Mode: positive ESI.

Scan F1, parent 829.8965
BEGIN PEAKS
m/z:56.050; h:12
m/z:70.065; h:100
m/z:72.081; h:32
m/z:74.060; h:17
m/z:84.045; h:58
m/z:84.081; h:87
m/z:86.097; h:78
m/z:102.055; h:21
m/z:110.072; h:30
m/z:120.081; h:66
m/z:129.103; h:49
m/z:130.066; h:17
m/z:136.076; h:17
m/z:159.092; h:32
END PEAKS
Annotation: By mass alone: 159.092 C10H11N2+, 136.076 C8H10NO+, 130.066 C9H8N+, 129.103 C6H13N2O+, 120.081 C8H10N+, 110.072 C5H8N3+, 102.055 C4H8NO2+, 86.097 C5H12N+, 84.081 C5H10N+, 84.045 C4H6NO+, 74.060 C3H8NO+, 72.081 C4H10N+, 70.065 C4H8N+, 56.050 C3H6N+. Retention time: 4.5 min.

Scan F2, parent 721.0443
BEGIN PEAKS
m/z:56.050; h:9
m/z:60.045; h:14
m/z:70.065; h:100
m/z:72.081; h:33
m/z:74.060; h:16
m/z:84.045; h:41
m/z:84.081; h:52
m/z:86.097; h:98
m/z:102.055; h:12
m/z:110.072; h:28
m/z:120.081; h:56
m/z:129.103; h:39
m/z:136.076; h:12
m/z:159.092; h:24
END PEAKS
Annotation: By mass alone: 159.092 C10H11N2+, 136.076 C8H10NO+, 129.103 C6H13N2O+, 120.081 C8H10N+, 110.072 C5H8N3+, 102.055 C4H8NO2+, 86.097 C5H12N+, 84.081 C5H10N+, 84.045 C4H6NO+, 74.060 C3H8NO+, 72.081 C4H10N+, 70.065 C4H8N+, 60.045 C2H6NO+, 56.050 C3H6N+. Retention time: 4.5 min.

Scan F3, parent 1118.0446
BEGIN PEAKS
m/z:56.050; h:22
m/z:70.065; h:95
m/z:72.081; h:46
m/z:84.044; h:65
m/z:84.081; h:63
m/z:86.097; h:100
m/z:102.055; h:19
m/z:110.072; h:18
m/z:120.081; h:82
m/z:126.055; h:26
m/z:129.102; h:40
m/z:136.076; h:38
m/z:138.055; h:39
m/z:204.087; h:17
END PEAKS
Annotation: By mass alone: 138.055 C7H8NO2+, 136.076 C8H10NO+, 129.102 C6H13N2O+, 126.055 C6H8NO2+, 120.081 C8H10N+, 110.072 C5H8N3+, 102.055 C4H8NO2+, 86.097 C5H12N+, 84.081 C5H10N+, 84.044 C4H6NO+, 72.081 C4H10N+, 70.065 C4H8N+, 56.050 C3H6N+. Retention time: 4.7 min.

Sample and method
Sample origin: Homo sapiens
Mass spectrometer: Q Exactive
Study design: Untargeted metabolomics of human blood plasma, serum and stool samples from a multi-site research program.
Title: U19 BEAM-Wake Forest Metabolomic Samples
